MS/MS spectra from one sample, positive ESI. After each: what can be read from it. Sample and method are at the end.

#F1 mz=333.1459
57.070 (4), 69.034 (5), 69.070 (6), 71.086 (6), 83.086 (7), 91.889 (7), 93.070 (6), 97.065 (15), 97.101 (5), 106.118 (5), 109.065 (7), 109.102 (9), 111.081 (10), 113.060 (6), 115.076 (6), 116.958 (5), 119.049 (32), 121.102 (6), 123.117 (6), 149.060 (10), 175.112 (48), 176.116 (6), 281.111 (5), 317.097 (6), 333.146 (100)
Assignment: Low-mass fragments fit 111.081 C7H11O+, 109.102 C8H13+, 109.065 C7H9O+, 97.065 C6H9O+, 83.086 C6H11+. Tentative formulas, best first: C15H26O6P+ (score 0.29, explains 76%). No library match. Retention 5.9 min.

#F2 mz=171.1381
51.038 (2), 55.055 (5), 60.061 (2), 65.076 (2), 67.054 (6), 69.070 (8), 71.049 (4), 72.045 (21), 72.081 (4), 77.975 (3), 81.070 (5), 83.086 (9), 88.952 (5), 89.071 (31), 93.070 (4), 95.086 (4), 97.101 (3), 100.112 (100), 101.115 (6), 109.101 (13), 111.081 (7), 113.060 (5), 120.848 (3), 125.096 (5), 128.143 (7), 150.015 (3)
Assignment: Ion C10H19O2+, likely [M+H]+ of C10H18O2; structure open. Much of the strong signal is not assigned to this ion. Retention 6.1 min.

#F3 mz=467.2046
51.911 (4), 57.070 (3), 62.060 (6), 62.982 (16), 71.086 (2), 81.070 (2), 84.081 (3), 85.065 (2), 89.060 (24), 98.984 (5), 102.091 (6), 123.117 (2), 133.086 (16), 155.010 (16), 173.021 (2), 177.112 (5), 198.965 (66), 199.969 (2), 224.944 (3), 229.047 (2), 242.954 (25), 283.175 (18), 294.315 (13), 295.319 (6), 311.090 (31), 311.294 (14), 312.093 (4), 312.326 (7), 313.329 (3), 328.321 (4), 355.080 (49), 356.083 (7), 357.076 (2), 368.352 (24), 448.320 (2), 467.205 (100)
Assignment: Low-mass fragments fit 133.086 C6H13O3+, 102.091 C5H12NO+, 89.060 C4H9O2+, 62.060 C2H8NO+. Formula: undetermined. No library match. Retention 6.0 min.

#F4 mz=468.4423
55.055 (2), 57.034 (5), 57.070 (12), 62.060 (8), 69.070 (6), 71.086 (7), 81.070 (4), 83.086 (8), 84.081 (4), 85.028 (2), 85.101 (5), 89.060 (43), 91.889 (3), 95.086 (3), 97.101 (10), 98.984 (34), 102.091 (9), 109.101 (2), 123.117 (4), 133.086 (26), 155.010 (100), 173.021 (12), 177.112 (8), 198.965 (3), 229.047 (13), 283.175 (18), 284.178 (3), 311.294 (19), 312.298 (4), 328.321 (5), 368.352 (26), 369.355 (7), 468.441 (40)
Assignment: Low-mass fragments fit 133.086 C6H13O3+, 102.091 C5H12NO+, 97.101 C7H13+, 89.060 C4H9O2+, 57.070 C4H9+. Formula: undetermined. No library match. Retention 6.0 min.

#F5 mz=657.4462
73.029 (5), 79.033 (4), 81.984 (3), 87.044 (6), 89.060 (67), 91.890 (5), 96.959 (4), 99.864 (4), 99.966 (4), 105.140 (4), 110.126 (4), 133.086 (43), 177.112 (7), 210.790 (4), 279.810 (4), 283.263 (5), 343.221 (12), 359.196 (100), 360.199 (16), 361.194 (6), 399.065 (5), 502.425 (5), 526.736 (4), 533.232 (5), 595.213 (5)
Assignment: Low-mass fragments fit 133.086 C6H13O3+, 89.060 C4H9O2+, 87.044 C4H7O2+, 73.029 C3H5O2+. Formula: undetermined. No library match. Retention 6.1 min.

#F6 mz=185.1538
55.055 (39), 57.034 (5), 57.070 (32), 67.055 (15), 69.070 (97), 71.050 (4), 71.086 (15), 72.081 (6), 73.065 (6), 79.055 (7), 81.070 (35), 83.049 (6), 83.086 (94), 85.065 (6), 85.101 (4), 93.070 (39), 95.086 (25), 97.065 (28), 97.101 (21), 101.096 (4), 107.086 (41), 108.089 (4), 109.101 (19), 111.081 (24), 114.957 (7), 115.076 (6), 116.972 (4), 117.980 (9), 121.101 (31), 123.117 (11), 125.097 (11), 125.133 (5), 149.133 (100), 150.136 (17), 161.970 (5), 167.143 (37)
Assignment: Neutral losses: H2O to 167.143, 2 H2O to 149.133. Likely delta-Undecalactone, CCCCCCC1CCCC(=O)O1 or a close isomer (C11H20O2, [M+H]+). Confidence 0.80. Retention 5.9 min.
Chance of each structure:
- delta-Undecalactone, CCCCCCC1CCCC(=O)O1 as [M+H]+ (16%)
- 11-hydroxyundecanoic acid, O=C(O)CCCCCCCCCCO as [M+H-H2O]+ (6%)
- CCCCCCC1(C)CCC(=O)O1 as [M+H]+ (4%)
- none of these (74%)

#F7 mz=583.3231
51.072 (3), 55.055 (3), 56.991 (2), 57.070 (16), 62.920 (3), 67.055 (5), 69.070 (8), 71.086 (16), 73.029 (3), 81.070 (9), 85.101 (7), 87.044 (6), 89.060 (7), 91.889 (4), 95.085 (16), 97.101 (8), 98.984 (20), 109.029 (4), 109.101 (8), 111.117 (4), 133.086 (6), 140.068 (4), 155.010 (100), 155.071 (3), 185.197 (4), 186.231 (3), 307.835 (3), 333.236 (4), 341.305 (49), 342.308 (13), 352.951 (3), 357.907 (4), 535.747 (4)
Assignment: Assigned ions: 341.305 C21H41O3+, 155.010 C3H8O5P+, 98.984 H4O4P+. Likely the lipid LPI 18:0 (C27H53O12P, [M+H-H2O]+). Confidence 0.79. Retention 6.0 min.

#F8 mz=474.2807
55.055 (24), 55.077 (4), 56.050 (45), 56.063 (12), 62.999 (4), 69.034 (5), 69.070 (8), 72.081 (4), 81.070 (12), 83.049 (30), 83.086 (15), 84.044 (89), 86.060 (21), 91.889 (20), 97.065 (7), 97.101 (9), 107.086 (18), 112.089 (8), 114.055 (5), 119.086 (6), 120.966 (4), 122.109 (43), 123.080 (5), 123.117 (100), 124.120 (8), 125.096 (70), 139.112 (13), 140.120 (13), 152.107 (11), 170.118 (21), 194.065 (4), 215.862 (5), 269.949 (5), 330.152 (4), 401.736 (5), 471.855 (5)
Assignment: Low-mass fragments fit 125.096 C8H13O+, 123.117 C9H15+, 84.044 C4H6NO+, 83.049 C5H7O+, 56.050 C3H6N+. Tentative formulas, best first: C22H40N3O8+ (score 0.30, explains 93%). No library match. Retention 6.0 min.

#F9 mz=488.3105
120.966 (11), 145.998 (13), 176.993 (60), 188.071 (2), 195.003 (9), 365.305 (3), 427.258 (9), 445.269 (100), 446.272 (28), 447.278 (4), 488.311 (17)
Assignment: Peaks explained: 445.269 C21H43NaO6P+, 176.993 C3H7NaO5P+, 145.998 C2H6NNaO3P+. Likely the lipid LPE O-18:1 (C23H48NO6P, [M+Na]+). Confidence 0.72. Retention 6.0 min.

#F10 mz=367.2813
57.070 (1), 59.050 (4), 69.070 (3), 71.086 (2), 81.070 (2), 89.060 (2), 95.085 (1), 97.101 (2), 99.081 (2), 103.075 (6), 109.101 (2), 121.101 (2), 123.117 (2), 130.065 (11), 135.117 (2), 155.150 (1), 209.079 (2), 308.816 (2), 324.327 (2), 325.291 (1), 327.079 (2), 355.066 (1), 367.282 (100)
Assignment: Best ion formula, uncertain: C20H40NaO4+. This ion alone may not settle the call. Confidence 0.65. Retention 6.0 min.

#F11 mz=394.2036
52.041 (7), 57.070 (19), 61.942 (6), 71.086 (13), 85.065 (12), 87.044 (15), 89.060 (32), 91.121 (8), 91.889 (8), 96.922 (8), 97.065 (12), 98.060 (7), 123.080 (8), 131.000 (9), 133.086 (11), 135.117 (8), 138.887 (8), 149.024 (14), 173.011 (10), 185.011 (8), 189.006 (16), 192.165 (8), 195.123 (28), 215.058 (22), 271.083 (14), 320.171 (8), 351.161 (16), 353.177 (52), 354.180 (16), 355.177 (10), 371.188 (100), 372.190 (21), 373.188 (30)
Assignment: Low-mass fragments fit 89.060 C4H9O2+, 87.044 C4H7O2+, 85.065 C5H9O+, 71.086 C5H11+, 57.070 C4H9+. Formula: undetermined. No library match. Retention 6.1 min.

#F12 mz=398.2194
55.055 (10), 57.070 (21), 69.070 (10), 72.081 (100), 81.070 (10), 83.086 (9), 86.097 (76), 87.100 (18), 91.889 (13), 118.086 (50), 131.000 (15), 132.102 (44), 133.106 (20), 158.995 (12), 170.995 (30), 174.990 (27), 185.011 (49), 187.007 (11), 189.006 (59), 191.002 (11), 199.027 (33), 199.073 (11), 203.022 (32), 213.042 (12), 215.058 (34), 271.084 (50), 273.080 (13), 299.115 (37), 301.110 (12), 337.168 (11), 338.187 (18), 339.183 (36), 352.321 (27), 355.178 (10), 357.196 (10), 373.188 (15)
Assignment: Low-mass fragments fit 132.102 C6H14NO2+, 118.086 C5H12NO2+, 86.097 C5H12N+, 72.081 C4H10N+, 57.070 C4H9+. Formula: undetermined. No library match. Retention 6.0 min.

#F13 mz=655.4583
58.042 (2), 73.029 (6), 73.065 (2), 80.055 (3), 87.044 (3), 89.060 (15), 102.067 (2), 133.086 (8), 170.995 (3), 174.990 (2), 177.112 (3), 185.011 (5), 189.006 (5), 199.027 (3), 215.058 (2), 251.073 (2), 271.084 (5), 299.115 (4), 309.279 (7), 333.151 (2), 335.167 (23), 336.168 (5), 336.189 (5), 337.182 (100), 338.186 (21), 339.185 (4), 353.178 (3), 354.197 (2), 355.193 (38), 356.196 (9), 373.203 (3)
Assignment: Low-mass fragments fit 133.086 C6H13O3+, 89.060 C4H9O2+, 73.029 C3H5O2+. Formula: undetermined. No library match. Retention 6.0 min.

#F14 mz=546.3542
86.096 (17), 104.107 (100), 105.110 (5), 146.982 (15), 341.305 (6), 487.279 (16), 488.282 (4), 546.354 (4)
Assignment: Fragment formulas: 487.279 C23H45NaO7P+, 341.305 C21H41O3+, 146.982 C2H5NaO4P+, 104.107 C5H14NO+, 86.096 C5H12N+. Ion C26H54NNaO7P+, likely [M+Na]+ of C26H54NO7P; structure open. Confidence 0.99. Retention 5.9 min.

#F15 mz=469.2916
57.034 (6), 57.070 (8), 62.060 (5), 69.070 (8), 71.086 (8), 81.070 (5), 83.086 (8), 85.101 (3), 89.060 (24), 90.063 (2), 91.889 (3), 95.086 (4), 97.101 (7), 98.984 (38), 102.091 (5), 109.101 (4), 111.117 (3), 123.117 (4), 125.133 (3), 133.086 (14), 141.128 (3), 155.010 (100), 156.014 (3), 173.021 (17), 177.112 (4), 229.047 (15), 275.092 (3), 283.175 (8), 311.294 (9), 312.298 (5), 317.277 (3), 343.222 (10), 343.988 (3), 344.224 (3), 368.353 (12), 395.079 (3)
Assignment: Assigned ions: 155.010 C3H8O5P+, 98.984 H4O4P+, 89.060 C4H9O2+. A weak lead: LPG O-16:1, C22H45O8P, [M+H]+. Confidence 0.57. Retention 6.1 min.

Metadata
Sample origin: Homo sapiens
Instrument: Q Exactive
Preparation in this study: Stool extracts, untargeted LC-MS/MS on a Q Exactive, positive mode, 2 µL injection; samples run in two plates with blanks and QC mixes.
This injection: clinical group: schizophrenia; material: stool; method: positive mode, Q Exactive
Data set: Schizophrenia and aging study
Accession: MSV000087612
